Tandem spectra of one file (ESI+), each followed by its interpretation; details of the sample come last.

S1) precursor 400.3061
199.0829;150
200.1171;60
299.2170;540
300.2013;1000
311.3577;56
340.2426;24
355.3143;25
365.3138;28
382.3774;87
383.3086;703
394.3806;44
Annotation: Ion formula probably C22H42NO5+. A better scan would help confirm this. Much of the strong signal is not assigned to this ion. RT 6.4 min.

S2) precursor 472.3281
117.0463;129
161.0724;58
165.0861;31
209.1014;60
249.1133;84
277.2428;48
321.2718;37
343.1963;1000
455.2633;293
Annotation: The ion is C25H46NO7+. A better scan would help confirm this. RT 6.5 min.

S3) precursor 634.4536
121.0651;208 "C8H9O+"
131.0707;66 "C6H11O3+"
133.0864;1000 "C6H13O3+"
147.0809;130 "C10H11O+"
149.0966;65 "C10H13O+"
163.1121;44 "C11H15O+"
165.0915;237 "C10H13O2+"
167.1070;38
175.0971;43 "C8H15O4+"
177.1127;237 "C8H17O4+"
191.1078;53 "C12H15O2+"
209.1178;111 "C12H17O3+"
221.1394;36
247.2065;557 "C17H27O+"
273.2220;78 "C19H29O+"
289.2536;35
291.2328;828 "C19H31O2+"
335.2591;50 "C21H35O3+"
Annotation: [M+NH4]+ of C33H60O10; best candidate, uncertain: Nonoxynol-9, CCCCCCCCCc1ccc(OCCOCCOCCOCCOCCOCCOCCOCCOCCO)cc1. Confidence 0.52. RT 6.5 min.
Candidates for C33H60O10 [M+NH4]+, with the chance of each: Nonoxynol-9, CCCCCCCCCc1ccc(OCCOCCOCCOCCOCCOCCOCCOCCOCCO)cc1, p=0.52 | CCC(C)CCC(CC)c1ccc(OCCOCCOCCOCCOCCOCCOCCOCCOCCO)cc1, p=0.07 | CCC(C)CC(C)(CC)c1ccc(OCCOCCOCCOCCOCCOCCOCCOCCOCCO)cc1, p=0.06 | CCCCCCC(C)(C)c1ccc(OCCOCCOCCOCCOCCOCCOCCOCCOCCO)cc1, p=0.05 | none of these, p=0.30

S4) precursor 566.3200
104.1071;43 "C5H14NO+"
146.9823;536 "C2H5NaO4P+"
361.2747;140 "C23H37O3+"
383.2568;250
507.2496;1000 "C25H41NaO7P+ loss of C3H9N"
566.3237;210 "C28H50NNaO7P+ precursor"
Annotation: Probably LPC 20:4, C28H50NO7P, as [M+Na]+. Confidence 0.85. RT 6.6 min.

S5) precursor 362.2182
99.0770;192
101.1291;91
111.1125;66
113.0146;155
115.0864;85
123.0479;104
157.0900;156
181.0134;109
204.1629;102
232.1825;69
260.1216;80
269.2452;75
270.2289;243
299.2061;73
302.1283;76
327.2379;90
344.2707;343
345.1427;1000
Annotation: The ion is C17H32NO7+. A better scan would help confirm this. RT 6.8 min.

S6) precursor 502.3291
95.0857;6
125.0004;28 "C2H6O4P+"
163.0162;48 "C5H8O4P+"
181.0268;21 "C5H10O5P+"
184.0742;13 "C5H15NO4P+"
263.2383;5
361.2755;13 "C23H37O3+"
443.2581;160 "C23H40O6P+ loss of C3H9N"
444.2614;33
502.3313;1000 "C26H49NO6P+ precursor"
Annotation: Ion formula probably C26H49NO6P+. Confidence 0.88. RT 6.9 min.

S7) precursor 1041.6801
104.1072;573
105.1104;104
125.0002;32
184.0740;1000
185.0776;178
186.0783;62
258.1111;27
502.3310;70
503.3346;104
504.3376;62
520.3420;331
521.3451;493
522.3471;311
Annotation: Ion formula probably C52H101N2O14P2+. The selected precursor is its M+2 isotope peak. Confidence 0.75. RT 6.9 min.

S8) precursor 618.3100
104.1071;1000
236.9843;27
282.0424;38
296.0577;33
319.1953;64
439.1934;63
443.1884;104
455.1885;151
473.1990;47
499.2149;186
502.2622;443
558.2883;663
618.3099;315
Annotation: Mass differences fit C2H4O2 to 558.2883. By mass alone: 104.1071 C5H14NO+. Often a marker: 104.1071 (choline); isomers are possible. No confident formula. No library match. RT 6.9 min.

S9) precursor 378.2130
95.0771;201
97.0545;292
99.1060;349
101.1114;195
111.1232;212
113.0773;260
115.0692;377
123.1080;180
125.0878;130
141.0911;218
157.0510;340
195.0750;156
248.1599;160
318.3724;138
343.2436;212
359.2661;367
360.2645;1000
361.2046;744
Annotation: Ion formula probably C17H32NO8+. A better scan would help confirm this. RT 7.0 min.

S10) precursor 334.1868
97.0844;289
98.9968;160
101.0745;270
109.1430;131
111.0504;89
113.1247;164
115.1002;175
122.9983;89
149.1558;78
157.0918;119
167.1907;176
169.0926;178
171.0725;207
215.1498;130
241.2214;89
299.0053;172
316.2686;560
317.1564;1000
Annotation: The ion is C15H28NO7+. A better scan would help confirm this. RT 7.2 min.

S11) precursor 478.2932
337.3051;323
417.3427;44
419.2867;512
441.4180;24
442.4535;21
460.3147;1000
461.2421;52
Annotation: The ion is C23H45NO7P+. A better scan would help confirm this. RT 7.2 min.

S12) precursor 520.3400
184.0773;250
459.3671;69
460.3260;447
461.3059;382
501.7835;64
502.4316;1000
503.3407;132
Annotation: Ion formula probably C26H51NO7P+. A better scan would help confirm this. RT 7.2 min.

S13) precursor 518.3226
104.1072;21
146.9823;970 "C2H5NaO4P+"
313.2749;700 "C19H37O3+"
335.2569;34
459.2500;1000 "C21H41NaO7P+ loss of C3H9N"
518.3235;213 "C24H50NNaO7P+ precursor"
Annotation: A weak lead: LPC 16:0, C24H50NO7P, [M+Na]+. Confidence 0.64. RT 7.2 min.

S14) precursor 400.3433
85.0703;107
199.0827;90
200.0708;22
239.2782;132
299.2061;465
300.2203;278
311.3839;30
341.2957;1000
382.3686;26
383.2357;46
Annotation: The ion is C23H46NO4+. A better scan would help confirm this. RT 7.3 min.

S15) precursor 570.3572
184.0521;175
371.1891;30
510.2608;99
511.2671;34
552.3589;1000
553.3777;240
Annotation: The ion is C30H53NO7P+. A better scan would help confirm this. Much of the strong signal is not assigned to this ion. RT 7.3 min.

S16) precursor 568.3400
104.1072;391 "C5H14NO+"
146.9824;51 "C2H5NaO4P+"
509.2651;1000 "C25H43NaO7P+ loss of C3H9N"
568.3391;135 "C28H52NNaO7P+ precursor"
Annotation: Ion C28H52NNaO7P+, likely [M+Na]+ of C28H52NO7P; structure open. Confidence 0.92. RT 7.3 min.

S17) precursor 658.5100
131.0708;36
133.0865;1000 "C6H13O3+"
175.0973;27
177.1128;357 "C8H17O4+"
221.1392;66 "C10H21O5+"
265.1656;26
283.1761;21
371.2290;23
415.2554;36
459.2820;179 "C20H43O11+"
Annotation: Ion C33H72NO11+, likely [M+NH4]+ of C33H68O11; structure open. Confidence 0.88. RT 7.4 min.
Candidates for C33H68O11 [M+NH4]+, with the chance of each: CCCCCCCCCCCC(C)OCCOCCOCCOCCOCCOCCOCCOCCOCCOCCO, p=0.13 | C13-Alcohol-10-ethoxylate, CCCCCCCCCCCCCOCCOCCOCCOCCOCCOCCOCCOCCOCCOCCO, p=0.11 | none of these, p=0.76

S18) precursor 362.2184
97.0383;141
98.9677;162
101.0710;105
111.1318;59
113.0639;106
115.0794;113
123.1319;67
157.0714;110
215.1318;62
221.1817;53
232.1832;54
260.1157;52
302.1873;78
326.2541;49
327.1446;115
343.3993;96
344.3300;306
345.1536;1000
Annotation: The ion is C17H32NO7+. A better scan would help confirm this. RT 7.5 min.

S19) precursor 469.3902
95.0857;122 "C7H11+"
97.1013;111 "C7H13+"
104.1072;752
109.1013;128 "C8H13+"
123.0420;208
123.1170;111 "C9H15+"
133.0864;197
135.1170;100 "C10H15+"
149.1334;96 "C11H17+"
184.0740;130 "C9H12O4+•"
209.0793;149
267.1208;95
291.2328;270
329.1729;93
381.1903;97
397.3478;198 "C28H45O+ loss of H8O4"
415.3583;1000 "C28H47O2+ loss of 3 H2O"
433.3693;253 "C28H49O3+ loss of 2 H2O"
Annotation: Ion formula probably C28H53O5+. Confidence 0.53. RT 7.5 min.

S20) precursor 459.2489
146.9823;337 "C2H5NaO4P+"
176.9931;12
257.2487;7
313.2749;273 "C19H37O3+"
335.2578;7
415.2235;50 "C19H37NaO6P+ loss of C2H4O"
459.2500;1000 "C21H41NaO7P+ precursor"
Annotation: [M+Na]+ of C21H41O7P; a weak lead is C=COP(=O)(O)OCC(O)COC(=O)CCCCCCCCCCCCCCC or something close to it. Confidence 0.51. RT 7.5 min.
Candidates for C21H41O7P [M+Na]+, with the chance of each: C=COP(=O)(O)OCC(O)COC(=O)CCCCCCCCCCCCCCC, p=0.25 | CCCCCCCCCCCCCCCC(=O)OCC(O)COP1(=O)OCCO1 (in silico), p=0.10 | none of these, p=0.65

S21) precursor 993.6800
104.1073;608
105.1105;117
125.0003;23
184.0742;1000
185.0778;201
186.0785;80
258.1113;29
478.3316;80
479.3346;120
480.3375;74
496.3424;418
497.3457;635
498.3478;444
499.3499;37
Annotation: Ion formula probably C48H101N2O14P2+. The selected precursor is its M+2 isotope peak. Confidence 0.77. RT 7.5 min.

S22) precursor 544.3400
104.1072;455 "C5H14NO+"
146.9824;32
485.2658;1000 "C23H43NaO7P+ loss of C3H9N"
544.3395;274 "C26H52NNaO7P+ precursor"
Annotation: Probably LPC 18:1, C26H52NO7P, as [M+Na]+. This ion alone may not settle the call. Confidence 0.89. RT 7.8 min.

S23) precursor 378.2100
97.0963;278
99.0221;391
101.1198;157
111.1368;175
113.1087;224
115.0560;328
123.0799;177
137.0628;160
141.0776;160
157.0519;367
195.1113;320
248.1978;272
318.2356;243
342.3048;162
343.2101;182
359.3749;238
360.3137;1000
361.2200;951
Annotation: By mass alone: 141.0776 C5H9N4O+. No confident formula. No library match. RT 7.9 min.

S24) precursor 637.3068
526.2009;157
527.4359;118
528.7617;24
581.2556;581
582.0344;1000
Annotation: Ion formula probably C33H51O8P2+. This ion alone may not settle the call. Much of the strong signal is not assigned to this ion. RT 7.9 min.

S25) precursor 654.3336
96.9435;31
129.9507;36
181.0271;44 "C5H10O5P+"
184.0732;60 "C5H15NO4P+"
313.1211;43 "C15H22O5P+"
339.2682;39
369.1833;363 "C19H30O5P+"
393.0848;87
413.0270;53
470.1046;47
499.2818;33
525.1845;199
542.2112;91
581.2443;1000 "C29H43O8P2+ loss of C4H11N"
598.2715;454 "C29H46NO8P2+ loss of C4H8"
637.3081;499 "C33H51O8P2+ loss of NH3"
651.9916;44
654.3352;425 "C33H54NO8P2+ precursor"
Annotation: Ion formula probably C33H54NO8P2+. A better scan would help confirm this. Confidence 0.79. RT 7.9 min.

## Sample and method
Instrument: LTQ Velos ETD
Method: LC-MS/MS lipidomics positive mode
Run type: pooled QC
Project: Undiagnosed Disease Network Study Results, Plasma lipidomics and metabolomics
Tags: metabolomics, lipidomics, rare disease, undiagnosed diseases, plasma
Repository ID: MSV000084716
